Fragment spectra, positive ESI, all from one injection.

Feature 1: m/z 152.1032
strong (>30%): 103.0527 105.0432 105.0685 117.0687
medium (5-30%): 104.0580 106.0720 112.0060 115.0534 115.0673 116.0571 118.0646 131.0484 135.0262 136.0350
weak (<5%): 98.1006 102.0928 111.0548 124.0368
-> Unknown. It comes off at 256 s.

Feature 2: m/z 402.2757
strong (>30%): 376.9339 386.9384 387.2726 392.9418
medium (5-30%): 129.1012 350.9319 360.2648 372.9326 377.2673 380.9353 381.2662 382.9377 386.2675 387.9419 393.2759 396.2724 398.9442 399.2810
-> Losses from the precursor: C2H2O to 360.2648. It comes off at 290 s.

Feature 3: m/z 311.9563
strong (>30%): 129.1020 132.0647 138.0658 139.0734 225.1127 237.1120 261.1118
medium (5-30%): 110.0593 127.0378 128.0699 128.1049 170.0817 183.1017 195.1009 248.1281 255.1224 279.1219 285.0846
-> Fragments with one fitting formula: 110.0593 C6H8NO+. It comes off at 285 s.

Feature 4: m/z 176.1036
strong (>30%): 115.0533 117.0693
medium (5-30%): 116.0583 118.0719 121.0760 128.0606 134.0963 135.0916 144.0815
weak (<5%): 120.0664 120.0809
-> Unknown. It comes off at 257 s.

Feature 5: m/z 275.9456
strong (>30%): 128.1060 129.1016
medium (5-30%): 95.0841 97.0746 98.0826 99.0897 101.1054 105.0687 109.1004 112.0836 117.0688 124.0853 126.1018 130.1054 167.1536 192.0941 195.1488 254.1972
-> Unknown. It comes off at 287 s.

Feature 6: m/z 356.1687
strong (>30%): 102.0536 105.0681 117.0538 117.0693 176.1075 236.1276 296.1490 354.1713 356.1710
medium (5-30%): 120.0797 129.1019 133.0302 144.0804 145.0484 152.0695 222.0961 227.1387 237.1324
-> Fragments with one fitting formula: 152.0695 C8H10NO2+, 120.0797 C8H10N+, 117.0693 C9H9+, 117.0538 C5H9O3+, 105.0681 C8H9+, 102.0536 C4H8NO2+. Possible markers: 120.0797 (phenylalanine immonium). It comes off at 270 s.

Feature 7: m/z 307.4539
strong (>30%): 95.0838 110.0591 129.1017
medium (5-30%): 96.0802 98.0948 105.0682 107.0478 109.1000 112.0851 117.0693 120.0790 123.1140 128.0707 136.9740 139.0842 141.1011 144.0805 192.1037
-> Fragments with one fitting formula: 105.0682 C8H9+, 98.0948 C6H12N+, 96.0802 C6H10N+. It comes off at 286 s.

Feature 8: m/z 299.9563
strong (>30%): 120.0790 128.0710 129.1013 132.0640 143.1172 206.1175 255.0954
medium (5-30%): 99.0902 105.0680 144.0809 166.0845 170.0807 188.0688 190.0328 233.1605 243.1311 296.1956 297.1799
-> Fragments with one fitting formula: 99.0902 C5H11N2+. It comes off at 276 s.

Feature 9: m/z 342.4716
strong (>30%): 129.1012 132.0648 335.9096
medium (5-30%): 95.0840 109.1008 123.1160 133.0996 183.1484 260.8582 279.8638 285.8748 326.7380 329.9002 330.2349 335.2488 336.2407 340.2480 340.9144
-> Fragments with one fitting formula: 133.0996 C10H13+, 132.0648 C5H10NO3+, 123.1160 C9H15+, 109.1008 C8H13+, 95.0840 C7H11+. It comes off at 292 s.

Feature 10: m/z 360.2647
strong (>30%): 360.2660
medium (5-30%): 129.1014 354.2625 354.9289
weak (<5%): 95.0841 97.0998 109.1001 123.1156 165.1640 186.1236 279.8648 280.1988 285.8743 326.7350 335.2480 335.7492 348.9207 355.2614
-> Fragments with one fitting formula: 123.1156 C9H15+, 109.1001 C8H13+, 95.0841 C7H11+. It comes off at 293 s.

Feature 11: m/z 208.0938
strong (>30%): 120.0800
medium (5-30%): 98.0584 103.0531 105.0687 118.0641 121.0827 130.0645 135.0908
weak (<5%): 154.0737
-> Fragments with one fitting formula: 135.0908 C8H11N2+, 105.0687 C8H9+, 103.0531 C8H7+. It comes off at 281 s.

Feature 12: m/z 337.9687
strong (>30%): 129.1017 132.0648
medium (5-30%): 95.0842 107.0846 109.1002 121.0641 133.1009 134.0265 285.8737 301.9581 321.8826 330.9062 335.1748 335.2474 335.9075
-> Fragments with one fitting formula: 133.1009 C10H13+, 132.0648 C5H10NO3+, 121.0641 C8H9O+, 109.1002 C8H13+, 107.0846 C8H11+, 95.0842 C7H11+. It comes off at 290 s.

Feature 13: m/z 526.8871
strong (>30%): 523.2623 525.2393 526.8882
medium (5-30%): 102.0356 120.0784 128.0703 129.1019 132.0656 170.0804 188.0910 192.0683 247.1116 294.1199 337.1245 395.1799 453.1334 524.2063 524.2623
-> Fragments with one fitting formula: 170.0804 C8H12NO3+, 128.0703 C6H10NO2+. It comes off at 275 s.

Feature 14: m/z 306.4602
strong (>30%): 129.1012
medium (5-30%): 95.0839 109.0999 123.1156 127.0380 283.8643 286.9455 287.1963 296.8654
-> Fragments with one fitting formula: 95.0839 C7H11+. It comes off at 289 s.

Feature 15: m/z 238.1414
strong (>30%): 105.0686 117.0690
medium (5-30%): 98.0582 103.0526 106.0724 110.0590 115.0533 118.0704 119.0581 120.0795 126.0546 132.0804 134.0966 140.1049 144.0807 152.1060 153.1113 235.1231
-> Fragments with one fitting formula: 152.1060 C9H14NO+, 120.0795 C8H10N+, 117.0690 C9H9+, 105.0686 C8H9+, 103.0526 C8H7+. Candidate ion formulas, none certain: C13H20NO3+, score 0.16. It comes off at 265 s.

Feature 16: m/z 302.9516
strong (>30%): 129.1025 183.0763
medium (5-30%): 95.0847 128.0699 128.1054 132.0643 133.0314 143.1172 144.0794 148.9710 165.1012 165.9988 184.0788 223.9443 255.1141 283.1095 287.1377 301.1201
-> Fragments with one fitting formula: 95.0847 C7H11+. It comes off at 285 s.

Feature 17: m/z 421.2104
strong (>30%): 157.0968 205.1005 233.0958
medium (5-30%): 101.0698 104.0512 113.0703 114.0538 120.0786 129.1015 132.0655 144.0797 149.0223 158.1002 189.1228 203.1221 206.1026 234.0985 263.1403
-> Fragments with one fitting formula: 114.0538 C5H8NO2+, 113.0703 C5H9N2O+, 101.0698 C4H9N2O+. It comes off at 260 s.

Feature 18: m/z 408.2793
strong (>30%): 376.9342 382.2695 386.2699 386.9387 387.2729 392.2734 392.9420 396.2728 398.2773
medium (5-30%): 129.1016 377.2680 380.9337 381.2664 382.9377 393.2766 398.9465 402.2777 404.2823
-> Losses from the precursor: HCN to 381.2664. It comes off at 289 s.

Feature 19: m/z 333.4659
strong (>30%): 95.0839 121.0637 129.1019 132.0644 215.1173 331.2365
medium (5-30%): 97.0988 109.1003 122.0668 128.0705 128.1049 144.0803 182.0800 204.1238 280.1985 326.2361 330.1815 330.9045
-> Fragments with one fitting formula: 132.0644 C5H10NO3+, 109.1003 C8H13+, 95.0839 C7H11+. It comes off at 291 s.

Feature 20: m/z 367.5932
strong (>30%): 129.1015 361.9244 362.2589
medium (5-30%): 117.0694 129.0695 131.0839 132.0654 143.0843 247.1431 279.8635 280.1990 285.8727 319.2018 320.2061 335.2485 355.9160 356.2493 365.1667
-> Fragments with one fitting formula: 143.0843 C11H11+, 131.0839 C10H11+, 129.0695 C10H9+, 117.0694 C9H9+. It comes off at 282 s.

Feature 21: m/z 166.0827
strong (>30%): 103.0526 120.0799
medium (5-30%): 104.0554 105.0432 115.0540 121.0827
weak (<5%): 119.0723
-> Fragments with one fitting formula: 105.0432 C6H5N2+, 103.0526 C8H7+. It comes off at 278 s.

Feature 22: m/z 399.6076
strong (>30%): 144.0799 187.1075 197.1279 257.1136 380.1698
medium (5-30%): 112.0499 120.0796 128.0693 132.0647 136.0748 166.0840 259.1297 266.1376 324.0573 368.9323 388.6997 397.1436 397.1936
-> Fragments with one fitting formula: 136.0748 C8H10NO+, 132.0647 C5H10NO3+, 120.0796 C8H10N+. Possible markers: 120.0796 (phenylalanine immonium). It comes off at 276 s.

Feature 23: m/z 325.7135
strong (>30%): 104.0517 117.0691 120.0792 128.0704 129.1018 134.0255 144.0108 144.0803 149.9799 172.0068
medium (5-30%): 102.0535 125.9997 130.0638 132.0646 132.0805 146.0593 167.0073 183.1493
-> Fragments with one fitting formula: 120.0792 C8H10N+, 117.0691 C9H9+, 102.0535 C4H8NO2+. Possible markers: 120.0792 (phenylalanine immonium). It comes off at 271 s.

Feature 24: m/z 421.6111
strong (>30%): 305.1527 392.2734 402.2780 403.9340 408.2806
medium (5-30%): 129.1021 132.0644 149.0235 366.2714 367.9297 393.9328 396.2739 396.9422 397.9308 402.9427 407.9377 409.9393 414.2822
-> Fragments with one fitting formula: 132.0644 C5H10NO3+. It comes off at 284 s.

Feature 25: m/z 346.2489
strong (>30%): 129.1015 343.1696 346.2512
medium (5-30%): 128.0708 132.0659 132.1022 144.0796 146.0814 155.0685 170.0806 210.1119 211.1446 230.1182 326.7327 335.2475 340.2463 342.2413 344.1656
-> Not annotated. It comes off at 295 s.

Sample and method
Organism: Photorhabdus or Xenorhabdus
Acquired on: impact
Preparation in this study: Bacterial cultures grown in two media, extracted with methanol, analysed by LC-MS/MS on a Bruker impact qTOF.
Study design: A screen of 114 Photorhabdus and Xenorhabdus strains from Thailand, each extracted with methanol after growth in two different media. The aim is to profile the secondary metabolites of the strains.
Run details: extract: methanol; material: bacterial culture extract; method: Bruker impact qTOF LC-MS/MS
Project: PhotoXeno Thai screen
Tags: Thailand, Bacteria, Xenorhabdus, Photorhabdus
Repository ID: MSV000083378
